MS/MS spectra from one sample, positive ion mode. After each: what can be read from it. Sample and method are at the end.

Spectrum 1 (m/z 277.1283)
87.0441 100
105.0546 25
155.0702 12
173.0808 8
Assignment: Tentatively 3R-[3R-(3R-Hydroxybutyryloxy)-butyryloxy)buteric acid, CC(O)CC(=O)OC(C)CC(=O)OC(C)CC(=O)O (C12H20O7, [M+H]+). (p = 0.54). tR 5.0 min.
Fragment ions: 87.0441 C4H7O2+ | 105.0546 C4H9O3+ | 155.0702 C8H11O3+ | 173.0808 C8H13O4+
Possible structures for C12H20O7 [M+H]+ (probability): 3R-[3R-(3R-Hydroxybutyryloxy)-butyryloxy)buteric acid, CC(O)CC(=O)OC(C)CC(=O)OC(C)CC(=O)O, p=54% | other, p=46%

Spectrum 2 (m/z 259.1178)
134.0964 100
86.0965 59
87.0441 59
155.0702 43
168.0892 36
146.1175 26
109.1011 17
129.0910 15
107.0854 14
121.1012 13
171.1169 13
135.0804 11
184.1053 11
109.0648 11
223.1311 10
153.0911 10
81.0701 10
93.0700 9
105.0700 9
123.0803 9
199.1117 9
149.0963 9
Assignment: Low-mass fragments fit 155.0702 C8H11O3+, 153.0911 C9H13O2+, 149.0963 C10H13O+, 135.0804 C9H11O+, 134.0964 C9H12N+, 129.0910 C7H13O2+, 123.0803 C8H11O+, 121.1012 C9H13+, 109.1011 C8H13+, 109.0648 C7H9O+, 107.0854 C8H11+, 105.0700 C8H9+, 93.0700 C7H9+, 87.0441 C4H7O2+, 86.0965 C5H12N+, 81.0701 C6H9+. tR 5.0 min.

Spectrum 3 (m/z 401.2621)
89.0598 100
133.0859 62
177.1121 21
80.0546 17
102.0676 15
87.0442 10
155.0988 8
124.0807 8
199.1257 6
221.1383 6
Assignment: Low-mass fragments fit 133.0859 C6H13O3+, 89.0598 C4H9O2+, 87.0442 C4H7O2+. tR 5.1 min.

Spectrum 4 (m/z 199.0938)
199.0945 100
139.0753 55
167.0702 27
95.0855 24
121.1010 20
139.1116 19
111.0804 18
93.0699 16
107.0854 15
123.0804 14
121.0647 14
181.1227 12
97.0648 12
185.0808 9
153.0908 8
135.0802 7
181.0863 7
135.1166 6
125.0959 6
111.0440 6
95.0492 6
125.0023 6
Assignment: Ion formula probably C8H16NaO4+. This scan alone may not settle the call. (p = 0.69). tR 5.2 min.
Fragment ions: 93.0699 C7H9+ | 95.0492 C6H7O+ | 95.0855 C7H11+ | 97.0648 C6H9O+ | 107.0854 C8H11+ (H5NaO4 lost) | 111.0440 C6H7O2+ (C2H9NaO2 lost) | 111.0804 C7H11O+ (CH5NaO3 lost) | 121.0647 C8H9O+ (H7NaO3 lost) | 123.0804 C8H11O+ (H5NaO3 lost) | 125.0959 C8H13O+ (H3NaO3 lost) | 139.0753 C8H11O2+ (H5NaO2 lost) | 199.0945 C8H16NaO4+ (precursor)

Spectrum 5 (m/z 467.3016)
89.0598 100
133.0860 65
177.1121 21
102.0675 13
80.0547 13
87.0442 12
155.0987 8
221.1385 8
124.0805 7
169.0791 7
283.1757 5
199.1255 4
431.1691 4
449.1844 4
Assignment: Low-mass fragments fit 133.0860 C6H13O3+, 89.0598 C4H9O2+, 87.0442 C4H7O2+. Formula candidates: C26H43O7+ 0.13. tR 5.4 min.

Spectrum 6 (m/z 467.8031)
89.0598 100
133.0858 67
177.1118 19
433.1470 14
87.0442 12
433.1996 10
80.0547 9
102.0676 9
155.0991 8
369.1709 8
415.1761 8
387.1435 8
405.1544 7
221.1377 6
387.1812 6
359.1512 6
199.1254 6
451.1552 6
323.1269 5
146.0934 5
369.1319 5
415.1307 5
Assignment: Low-mass fragments fit 133.0858 C6H13O3+, 89.0598 C4H9O2+, 87.0442 C4H7O2+. tR 5.4 min.

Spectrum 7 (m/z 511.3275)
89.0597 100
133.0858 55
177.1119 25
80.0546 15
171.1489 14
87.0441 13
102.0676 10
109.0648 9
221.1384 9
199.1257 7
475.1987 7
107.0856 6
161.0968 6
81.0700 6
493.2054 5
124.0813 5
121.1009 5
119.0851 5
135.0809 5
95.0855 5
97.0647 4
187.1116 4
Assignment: Low-mass fragments fit 171.1489 C9H19N2O+, 133.0858 C6H13O3+, 121.1009 C9H13+, 109.0648 C7H9O+, 107.0856 C8H11+, 89.0597 C4H9O2+, 87.0441 C4H7O2+, 81.0700 C6H9+. Formula candidates: C28H47O8+ 0.46. tR 5.6 min.

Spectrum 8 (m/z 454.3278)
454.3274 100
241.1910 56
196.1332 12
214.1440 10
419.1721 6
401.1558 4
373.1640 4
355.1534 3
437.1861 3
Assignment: Formula candidates: C24H44N3O5+ 0.30. tR 5.6 min.

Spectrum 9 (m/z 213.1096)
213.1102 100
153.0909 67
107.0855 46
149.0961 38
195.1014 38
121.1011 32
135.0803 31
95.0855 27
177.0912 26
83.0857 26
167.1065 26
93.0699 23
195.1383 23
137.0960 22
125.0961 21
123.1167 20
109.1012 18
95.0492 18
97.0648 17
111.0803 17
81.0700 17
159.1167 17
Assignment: C9H18NaO4+; most likely C9H18O4 as [M+Na]+. No structure assigned. This ion alone may not settle the call. (p = 0.76). tR 5.7 min.
Fragment ions: 81.0700 C6H9+ | 83.0857 C6H11+ | 93.0699 C7H9+ | 95.0492 C6H7O+ | 95.0855 C7H11+ | 97.0648 C6H9O+ | 107.0855 C8H11+ | 109.1012 C8H13+ | 111.0803 C7H11O+ | 121.1011 C9H13+ (H5NaO4 lost) | 125.0961 C8H13O+ (CH5NaO3 lost) | 135.0803 C9H11O+ (H7NaO3 lost) | 137.0960 C9H13O+ (H5NaO3 lost) | 153.0909 C9H13O2+ (H5NaO2 lost) | 213.1102 C9H18NaO4+ (precursor)

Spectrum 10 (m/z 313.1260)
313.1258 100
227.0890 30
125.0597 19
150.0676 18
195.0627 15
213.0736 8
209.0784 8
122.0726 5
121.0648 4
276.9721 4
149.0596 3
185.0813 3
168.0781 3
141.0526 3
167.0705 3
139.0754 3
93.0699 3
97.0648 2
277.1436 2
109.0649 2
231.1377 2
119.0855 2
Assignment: C13H22NaO7+; most likely C13H22O7 as [M+Na]+. No structure assigned. This ion alone may not settle the call. (p = 0.88). tR 5.8 min.
Fragment ions: 93.0699 C7H9+ | 97.0648 C6H9O+ | 109.0649 C7H9O+ | 119.0855 C9H11+ | 121.0648 C8H9O+ | 122.0726 C8H10O+• | 125.0597 C7H9O2+ | 139.0754 C8H11O2+ | 141.0526 C5H10NaO3+ | 149.0596 C9H9O2+ | 150.0676 C9H10O2+• | 167.0705 C9H11O3+ | 168.0781 C9H12O3+• | 185.0813 C9H13O4+ | 195.0627 C8H12NaO4+ | 209.0784 C9H14NaO4+ | 213.0736 C8H14NaO5+ | 227.0890 C9H16NaO5+ (C4H6O2 lost) | 313.1258 C13H22NaO7+ (precursor)

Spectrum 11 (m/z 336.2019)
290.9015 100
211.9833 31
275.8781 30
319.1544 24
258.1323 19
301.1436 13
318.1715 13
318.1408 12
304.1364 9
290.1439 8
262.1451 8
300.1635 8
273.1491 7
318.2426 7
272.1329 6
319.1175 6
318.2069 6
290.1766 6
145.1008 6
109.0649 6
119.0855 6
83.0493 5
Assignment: Low-mass fragments fit 119.0855 C9H11+, 109.0649 C7H9O+, 83.0493 C5H7O+. tR 5.8 min.

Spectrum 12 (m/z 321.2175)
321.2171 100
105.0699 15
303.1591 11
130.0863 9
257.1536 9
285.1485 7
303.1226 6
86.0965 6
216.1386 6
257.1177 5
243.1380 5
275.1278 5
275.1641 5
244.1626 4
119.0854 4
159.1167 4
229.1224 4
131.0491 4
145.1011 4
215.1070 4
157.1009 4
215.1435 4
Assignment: Likely calcium adduct ion: CaC12H33N4O3+. (p = 0.52). tR 5.9 min.

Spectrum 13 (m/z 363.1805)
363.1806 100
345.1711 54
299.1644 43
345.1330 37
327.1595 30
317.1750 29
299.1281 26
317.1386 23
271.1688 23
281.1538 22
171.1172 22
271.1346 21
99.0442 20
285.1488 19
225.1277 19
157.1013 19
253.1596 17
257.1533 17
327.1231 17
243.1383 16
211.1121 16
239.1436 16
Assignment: C20H27O6+; most likely C20H26O6 as [M+H]+. No structure assigned. (p = 0.88). tR 5.9 min.
Fragment ions: 99.0442 C5H7O2+ | 157.1013 C12H13+ | 171.1172 C13H15+ | 211.1121 C15H15O+ | 225.1277 C16H17O+ | 239.1436 C17H19O+ | 243.1383 C16H19O2+ | 253.1596 C18H21O+ | 257.1533 C17H21O2+ | 271.1688 C18H23O2+ (C2H4O4 lost) | 281.1538 C19H21O2+ (CH6O4 lost) | 285.1488 C18H21O3+ (C2H6O3 lost) | 299.1281 C18H19O4+ (C2H8O2 lost) | 299.1644 C19H23O3+ (CH2O2 + H2O lost) | 317.1386 C18H21O5+ (C2H6O lost) | 317.1750 C19H25O4+ (CH2O2 lost) | 327.1595 C20H23O4+ (2 H2O lost) | 363.1806 C20H27O6+ (precursor)

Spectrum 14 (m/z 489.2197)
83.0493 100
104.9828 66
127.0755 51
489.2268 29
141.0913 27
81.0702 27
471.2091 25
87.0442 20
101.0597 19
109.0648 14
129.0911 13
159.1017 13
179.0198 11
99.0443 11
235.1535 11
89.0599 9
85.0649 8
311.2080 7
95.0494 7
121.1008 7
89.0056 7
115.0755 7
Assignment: Mass differences fit H2O to 471.2091. Low-mass fragments fit 159.1017 C8H15O3+, 141.0913 C8H13O2+, 129.0911 C7H13O2+, 127.0755 C7H11O2+, 121.1008 C9H13+, 115.0755 C6H11O2+, 109.0648 C7H9O+, 101.0597 C5H9O2+, 99.0443 C5H7O2+, 95.0494 C6H7O+, 89.0599 C4H9O2+, 87.0442 C4H7O2+, 85.0649 C5H9O+, 83.0493 C5H7O+, 81.0702 C6H9+. Formula candidates: C21H37N4O5S2+ 0.22. tR 5.9 min.

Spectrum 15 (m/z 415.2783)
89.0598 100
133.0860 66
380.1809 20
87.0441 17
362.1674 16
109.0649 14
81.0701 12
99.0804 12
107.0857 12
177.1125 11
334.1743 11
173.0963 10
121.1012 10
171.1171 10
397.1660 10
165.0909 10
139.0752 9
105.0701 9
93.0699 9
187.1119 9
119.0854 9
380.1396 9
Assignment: Low-mass fragments fit 171.1171 C13H15+, 133.0860 C6H13O3+, 121.1012 C9H13+, 119.0854 C9H11+, 109.0649 C7H9O+, 107.0857 C8H11+, 105.0701 C8H9+, 99.0804 C6H11O+, 93.0699 C7H9+, 89.0598 C4H9O2+, 87.0441 C4H7O2+, 81.0701 C6H9+. tR 6.0 min.

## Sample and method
Source given for the study: environmental samples
Acquired on: Q Exactive
Preparation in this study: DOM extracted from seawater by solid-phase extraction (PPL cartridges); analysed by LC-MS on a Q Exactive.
Sample: setting: coral reef; material: coral reef seawater dissolved organic matter; extract: solid-phase extraction (PPL); method: Q Exactive LC-MS
Project: DOM - Curacao Coral Reef
Keywords: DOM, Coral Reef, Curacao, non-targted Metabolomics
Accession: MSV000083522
